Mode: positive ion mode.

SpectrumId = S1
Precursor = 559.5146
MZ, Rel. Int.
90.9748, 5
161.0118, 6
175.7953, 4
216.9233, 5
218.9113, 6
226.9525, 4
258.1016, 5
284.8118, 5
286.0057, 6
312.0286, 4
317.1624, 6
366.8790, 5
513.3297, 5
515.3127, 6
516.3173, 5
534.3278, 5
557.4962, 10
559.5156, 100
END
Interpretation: Best ion formula, uncertain: C34H68N2NaO2+. Another ion of the same compound would help confirm this. It comes off at 666 s.

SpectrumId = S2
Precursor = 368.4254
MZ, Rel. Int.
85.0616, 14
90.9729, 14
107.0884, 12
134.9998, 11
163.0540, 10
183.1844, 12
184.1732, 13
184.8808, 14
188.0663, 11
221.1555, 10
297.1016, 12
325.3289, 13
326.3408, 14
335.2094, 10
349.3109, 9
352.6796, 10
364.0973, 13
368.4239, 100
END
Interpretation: Best ion formula, uncertain: C25H54N+. This scan alone may not settle the call. Some main peaks are unassigned, so the spectrum may be mixed. It comes off at 707 s.

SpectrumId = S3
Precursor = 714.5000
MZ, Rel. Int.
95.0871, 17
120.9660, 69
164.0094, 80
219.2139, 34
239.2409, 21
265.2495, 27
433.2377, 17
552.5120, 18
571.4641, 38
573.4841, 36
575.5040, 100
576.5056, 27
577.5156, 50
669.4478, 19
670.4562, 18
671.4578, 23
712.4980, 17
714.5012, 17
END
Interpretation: No formula scored well. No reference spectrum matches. It comes off at 652 s.

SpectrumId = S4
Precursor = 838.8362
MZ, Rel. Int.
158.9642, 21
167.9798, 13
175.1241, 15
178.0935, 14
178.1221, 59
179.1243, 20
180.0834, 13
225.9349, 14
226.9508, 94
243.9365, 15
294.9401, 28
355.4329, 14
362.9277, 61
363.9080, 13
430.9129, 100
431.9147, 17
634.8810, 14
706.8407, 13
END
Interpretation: Likely salt cluster ion: C12H12O24Na13+. This scan alone may not settle the call. (p = 0.70). It comes off at 791 s.

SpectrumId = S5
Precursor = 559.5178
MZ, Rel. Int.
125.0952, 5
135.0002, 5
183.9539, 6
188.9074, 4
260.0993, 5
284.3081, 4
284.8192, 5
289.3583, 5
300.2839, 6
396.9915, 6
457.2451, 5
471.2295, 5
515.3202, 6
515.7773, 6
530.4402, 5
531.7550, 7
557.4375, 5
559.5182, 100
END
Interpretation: Best ion formula, uncertain: C34H68N2NaO2+. Another ion of the same compound would help confirm this. It comes off at 631 s.

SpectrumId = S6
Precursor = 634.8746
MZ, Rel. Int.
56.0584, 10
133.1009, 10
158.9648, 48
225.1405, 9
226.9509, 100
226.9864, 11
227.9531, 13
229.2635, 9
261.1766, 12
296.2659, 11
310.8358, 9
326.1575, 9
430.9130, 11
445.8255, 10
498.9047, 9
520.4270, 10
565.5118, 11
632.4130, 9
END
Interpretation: Reads as inorganic or metal-containing ion. This scan alone may not settle the call. (p = 0.78). It comes off at 794 s.

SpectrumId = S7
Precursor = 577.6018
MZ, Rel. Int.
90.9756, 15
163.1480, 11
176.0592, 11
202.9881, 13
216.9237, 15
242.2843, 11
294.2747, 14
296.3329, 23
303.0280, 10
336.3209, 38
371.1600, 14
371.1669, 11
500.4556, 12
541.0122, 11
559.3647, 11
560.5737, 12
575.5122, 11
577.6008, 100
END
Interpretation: Mass differences fit NH3 to 560.5737. By mass alone: 163.1480 C12H19+. No formula scored well. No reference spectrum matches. It comes off at 727 s.

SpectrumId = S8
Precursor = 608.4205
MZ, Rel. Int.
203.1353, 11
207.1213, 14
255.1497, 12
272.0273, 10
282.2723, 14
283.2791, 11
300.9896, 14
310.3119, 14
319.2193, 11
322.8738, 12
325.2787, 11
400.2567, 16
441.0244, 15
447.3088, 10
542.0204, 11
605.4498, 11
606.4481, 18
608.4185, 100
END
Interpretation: Best ion formula, uncertain: C38H55N3NaO2+. Another ion of the same compound would help confirm this. It comes off at 708 s.

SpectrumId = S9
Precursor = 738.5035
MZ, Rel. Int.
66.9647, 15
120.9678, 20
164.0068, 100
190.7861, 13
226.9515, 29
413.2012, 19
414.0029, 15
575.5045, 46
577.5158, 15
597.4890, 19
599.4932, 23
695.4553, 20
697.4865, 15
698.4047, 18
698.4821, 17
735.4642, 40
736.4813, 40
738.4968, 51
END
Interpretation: A weak lead: PE 34:2, C39H74NO8P, [M+Na]+. It comes off at 657 s.

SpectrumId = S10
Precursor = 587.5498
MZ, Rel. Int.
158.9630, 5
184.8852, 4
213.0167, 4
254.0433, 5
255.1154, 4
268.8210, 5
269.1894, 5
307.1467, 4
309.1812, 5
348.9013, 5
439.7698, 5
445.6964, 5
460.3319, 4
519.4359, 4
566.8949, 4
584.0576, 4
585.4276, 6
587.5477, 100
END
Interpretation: Best ion formula, uncertain: C36H72N2NaO2+. Another ion of the same compound would help confirm this. It comes off at 624 s.

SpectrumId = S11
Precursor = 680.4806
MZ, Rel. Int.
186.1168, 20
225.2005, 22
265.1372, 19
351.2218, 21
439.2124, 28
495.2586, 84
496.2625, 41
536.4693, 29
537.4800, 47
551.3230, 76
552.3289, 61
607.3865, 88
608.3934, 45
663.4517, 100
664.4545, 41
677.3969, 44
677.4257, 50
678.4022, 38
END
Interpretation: Best ion formula, uncertain: C42H67NO4P+. It comes off at 581 s.

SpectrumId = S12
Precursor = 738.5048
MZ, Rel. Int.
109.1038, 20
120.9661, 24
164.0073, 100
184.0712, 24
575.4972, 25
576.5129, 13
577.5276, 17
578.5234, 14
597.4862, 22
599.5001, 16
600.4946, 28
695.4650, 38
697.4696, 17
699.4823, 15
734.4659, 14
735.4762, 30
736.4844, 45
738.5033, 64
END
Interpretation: Best ion formula, uncertain: C39H74NNaO8P+. Likely class: Glycerophospholipids. (p = 0.75). It comes off at 626 s.
Peak assignments: 164.0073 C2H8NNaO4P+ | 599.5001 C37H68NaO4+ | 695.4650 C37H69NaO8P+ (loss of C2H5N) | 697.4696 C37H71NaO8P+ (loss of C2H3N) | 738.5033 C39H74NNaO8P+ precursor

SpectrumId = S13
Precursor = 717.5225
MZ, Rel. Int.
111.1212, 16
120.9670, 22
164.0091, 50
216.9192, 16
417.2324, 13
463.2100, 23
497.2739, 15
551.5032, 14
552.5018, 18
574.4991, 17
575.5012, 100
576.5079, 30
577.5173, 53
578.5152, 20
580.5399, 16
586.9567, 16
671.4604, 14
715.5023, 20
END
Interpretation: A weak lead: PE 34:2, C39H74NO8P, [M+H]+. What was isolated is the M+1 isotope of that ion. (p = 0.60). It comes off at 681 s.

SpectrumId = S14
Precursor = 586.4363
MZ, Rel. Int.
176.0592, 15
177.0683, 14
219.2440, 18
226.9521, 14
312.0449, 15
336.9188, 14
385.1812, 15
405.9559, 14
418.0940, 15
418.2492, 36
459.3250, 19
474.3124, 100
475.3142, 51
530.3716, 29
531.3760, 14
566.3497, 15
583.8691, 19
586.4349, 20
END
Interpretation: Best ion formula, uncertain: C38H56N3O2+. It comes off at 711 s.

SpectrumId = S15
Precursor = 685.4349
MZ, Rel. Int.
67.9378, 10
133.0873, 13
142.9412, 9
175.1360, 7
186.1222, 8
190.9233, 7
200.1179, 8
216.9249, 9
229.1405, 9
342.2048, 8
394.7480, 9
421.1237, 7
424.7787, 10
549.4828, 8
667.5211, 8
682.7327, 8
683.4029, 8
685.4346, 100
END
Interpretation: Ion formula C42H63NaO4P+; adduct and structure open. Another ion of the same compound would help confirm this. It comes off at 600 s.

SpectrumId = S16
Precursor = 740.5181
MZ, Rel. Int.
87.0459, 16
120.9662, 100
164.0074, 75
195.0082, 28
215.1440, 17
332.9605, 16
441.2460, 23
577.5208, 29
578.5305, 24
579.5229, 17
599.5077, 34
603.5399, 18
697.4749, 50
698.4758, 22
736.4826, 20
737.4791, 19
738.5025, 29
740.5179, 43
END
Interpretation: Best ion formula, uncertain: C39H76NNaO8P+. It comes off at 611 s.

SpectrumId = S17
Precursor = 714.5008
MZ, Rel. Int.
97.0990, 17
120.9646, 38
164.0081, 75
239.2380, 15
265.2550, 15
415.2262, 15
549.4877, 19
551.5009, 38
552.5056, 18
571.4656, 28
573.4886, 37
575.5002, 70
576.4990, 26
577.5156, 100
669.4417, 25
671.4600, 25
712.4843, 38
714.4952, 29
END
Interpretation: A weak lead: PE 32:0, C37H74NO8P, [M+Na]+. Another ion of the same compound would help confirm this. (p = 0.70). It comes off at 614 s.
Peak assignments: 164.0081 C2H8NNaO4P+ | 239.2380 C16H31O+ | 575.5002 C35H68NaO4+ | 577.5156 C35H70NaO4+ | 669.4417 C35H67NaO8P+ (loss of C2H7N) | 671.4600 C35H69NaO8P+ (loss of C2H5N) | 714.4952 C37H74NNaO8P+ precursor

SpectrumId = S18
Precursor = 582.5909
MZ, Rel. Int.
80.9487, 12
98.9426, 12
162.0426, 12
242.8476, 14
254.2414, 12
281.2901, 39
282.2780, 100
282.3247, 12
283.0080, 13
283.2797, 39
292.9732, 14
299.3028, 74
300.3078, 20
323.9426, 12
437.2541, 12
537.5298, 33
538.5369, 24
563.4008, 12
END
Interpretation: Ion formula C36H76N3O2+; adduct and structure open. Another ion of the same compound would help confirm this. Some main peaks are unassigned, so the spectrum may be mixed. It comes off at 637 s.

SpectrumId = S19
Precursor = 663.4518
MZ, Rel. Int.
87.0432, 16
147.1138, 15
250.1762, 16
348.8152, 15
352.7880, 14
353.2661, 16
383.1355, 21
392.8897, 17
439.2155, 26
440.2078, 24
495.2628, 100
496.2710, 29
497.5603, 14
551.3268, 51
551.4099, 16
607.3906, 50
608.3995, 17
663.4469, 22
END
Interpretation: [M+H]+ of C42H63O4P; a weak lead is Tris(2,4-di-tert-butylphenyl)phosphate, CC(C)(C)c1ccc(OP(=O)(Oc2ccc(C(C)(C)C)cc2C(C)(C)C)Oc2ccc(C(C)(C)C)cc2C(C)(C)C)c(C(C)(C)C)c1 or something close to it. It comes off at 590 s.

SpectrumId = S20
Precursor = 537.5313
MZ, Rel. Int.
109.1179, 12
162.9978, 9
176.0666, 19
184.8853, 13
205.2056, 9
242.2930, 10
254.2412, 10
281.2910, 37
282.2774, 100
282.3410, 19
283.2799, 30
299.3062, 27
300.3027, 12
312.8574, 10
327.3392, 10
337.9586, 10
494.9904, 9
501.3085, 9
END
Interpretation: Best ion formula, uncertain: C34H69N2O2+. This scan alone may not settle the call. It comes off at 633 s.

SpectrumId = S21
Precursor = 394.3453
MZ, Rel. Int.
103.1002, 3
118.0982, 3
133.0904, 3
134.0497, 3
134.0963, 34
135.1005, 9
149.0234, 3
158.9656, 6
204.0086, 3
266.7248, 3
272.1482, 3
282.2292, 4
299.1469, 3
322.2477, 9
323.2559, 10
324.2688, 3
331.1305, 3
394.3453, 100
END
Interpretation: Ion formula C28H44N+; adduct and structure open. This scan alone may not settle the call. It comes off at 635 s.

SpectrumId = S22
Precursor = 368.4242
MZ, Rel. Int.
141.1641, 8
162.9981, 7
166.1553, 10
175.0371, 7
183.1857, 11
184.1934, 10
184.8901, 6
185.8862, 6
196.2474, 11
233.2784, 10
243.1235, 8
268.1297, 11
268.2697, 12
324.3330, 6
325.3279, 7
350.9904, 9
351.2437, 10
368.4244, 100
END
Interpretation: Best ion formula, uncertain: C25H54N+. It comes off at 676 s.

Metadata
Species named by the depositors: Homo sapiens
Mass spectrometer: maXis
Preparation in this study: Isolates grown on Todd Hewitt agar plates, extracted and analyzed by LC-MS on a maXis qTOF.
Medium: Todd Hewitt agar
Material: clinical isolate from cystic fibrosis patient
Title: CF Strains Todd Hewitt Agar
Keywords: Cystic fibrosis, bacterial isolates
